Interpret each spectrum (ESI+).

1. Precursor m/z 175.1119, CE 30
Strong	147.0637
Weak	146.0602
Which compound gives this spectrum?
The ion is C12H15O+. This ion alone may not settle the call. Much of the strong signal is not assigned to this ion. RT 432 s.

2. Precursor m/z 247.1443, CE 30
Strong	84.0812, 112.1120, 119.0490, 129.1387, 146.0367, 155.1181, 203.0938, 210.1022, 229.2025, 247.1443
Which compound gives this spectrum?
Tentatively Hypaphorine, C[N+](C)(C)C(Cc1c[nH]c2ccccc12)C(=O)O (C14H19N2O2, [M]+). This spectrum alone may not be enough to confirm it. Estimated probability 0.57. RT 436 s.
Ranked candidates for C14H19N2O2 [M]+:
Hypaphorine, C[N+](C)(C)C(Cc1c[nH]c2ccccc12)C(=O)O: 57%
none of these: 43%
Annotated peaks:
84.0812 C5H10N+ (C9H9NO2 lost)
112.1120 C7H14N+ (C7H5NO2 lost)
119.0490 C8H7O+ (C6H12N2O lost)
146.0367 C9H6O2+•
155.1181 C8H15N2O+ (C6H4O lost)
203.0938 C12H13NO2+•
247.1443 C14H19N2O2+ (precursor)

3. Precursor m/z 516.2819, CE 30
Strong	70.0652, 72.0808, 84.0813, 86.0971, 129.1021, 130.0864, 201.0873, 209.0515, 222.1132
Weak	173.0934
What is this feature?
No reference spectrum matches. No confident formula. Fragments with one fitting formula: 130.0864 C6H12NO2+, 129.1021 C6H13N2O+, 84.0813 C5H10N+, 72.0808 C4H10N+, 70.0652 C4H8N+. RT 438 s.

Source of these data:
MS platform: Thermo Q Exactive Orbitrap
Preparation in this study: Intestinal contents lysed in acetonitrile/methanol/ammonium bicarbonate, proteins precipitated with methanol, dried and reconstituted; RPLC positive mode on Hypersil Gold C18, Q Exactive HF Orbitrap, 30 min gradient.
Run type: pooled QC
Sample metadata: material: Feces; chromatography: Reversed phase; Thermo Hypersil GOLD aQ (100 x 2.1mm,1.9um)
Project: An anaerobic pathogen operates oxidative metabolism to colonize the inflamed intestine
